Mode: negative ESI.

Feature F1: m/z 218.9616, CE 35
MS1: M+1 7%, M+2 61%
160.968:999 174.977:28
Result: Composition C8H5Cl2O3-; not identified further. A better scan would help confirm this. Some main peaks are unassigned, so the spectrum may be mixed. RT 42.7 min.

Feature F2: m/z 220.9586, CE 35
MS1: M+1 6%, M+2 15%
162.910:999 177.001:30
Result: Composition C8H5Cl2O3-; not identified further. What was isolated is the M+2 isotope of that ion. RT 42.7 min.

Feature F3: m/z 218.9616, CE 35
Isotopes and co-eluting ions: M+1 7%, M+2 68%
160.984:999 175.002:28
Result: Ion formula probably C8H5Cl2O3-. Some main peaks are unassigned, so the spectrum may be mixed. RT 42.7 min.

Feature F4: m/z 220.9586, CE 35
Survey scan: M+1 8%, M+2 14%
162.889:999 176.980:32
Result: Ion formula probably C8H5Cl2O3-. What was isolated is the M+2 isotope of that ion. RT 42.7 min.

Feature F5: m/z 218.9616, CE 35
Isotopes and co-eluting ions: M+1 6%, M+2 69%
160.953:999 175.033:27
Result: Ion formula probably C8H5Cl2O3-. Some main peaks are unassigned, so the spectrum may be mixed. RT 42.8 min.

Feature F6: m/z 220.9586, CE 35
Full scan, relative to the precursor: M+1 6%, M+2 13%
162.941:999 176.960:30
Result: Ion formula probably C8H5Cl2O3-. What was isolated is the M+2 isotope of that ion. RT 42.8 min.

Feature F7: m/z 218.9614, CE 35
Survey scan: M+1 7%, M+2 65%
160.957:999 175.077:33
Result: Tentatively 2,4-Dichlorophenoxyacetic acid, O=C(O)COc1ccc(Cl)cc1Cl (C8H6Cl2O3, [M-H]-). RT 42.8 min.
Annotated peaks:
  160.957 C6H3Cl2O- (C2H2O2 lost)
Structure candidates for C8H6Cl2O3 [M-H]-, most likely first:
  2,4-Dichlorophenoxyacetic acid, O=C(O)COc1ccc(Cl)cc1Cl, p=0.56
  something else, p=0.44

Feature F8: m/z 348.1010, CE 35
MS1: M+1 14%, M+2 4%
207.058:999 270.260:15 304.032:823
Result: [M-H]- of C16H19N3O4S; a weak lead is Ampicillin, CC1(C)SC2C(NC(=O)C(N)c3ccccc3)C(=O)N2C1C(=O)O or something close to it. RT 42.8 min.
Structure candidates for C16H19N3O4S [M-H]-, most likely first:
  Ampicillin, CC1(C)SC2C(NC(=O)C(N)c3ccccc3)C(=O)N2C1C(=O)O, p=0.37
  something else, p=0.63

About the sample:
Listed for the study as a whole: Jatropha curcas, blank sample
Acquired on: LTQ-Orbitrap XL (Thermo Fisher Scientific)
Sample metadata: dev stage: stage 2; organism: Jatropha curcas; tissue: fruit; isolate: KDRI2022_SE15_JC0002
Data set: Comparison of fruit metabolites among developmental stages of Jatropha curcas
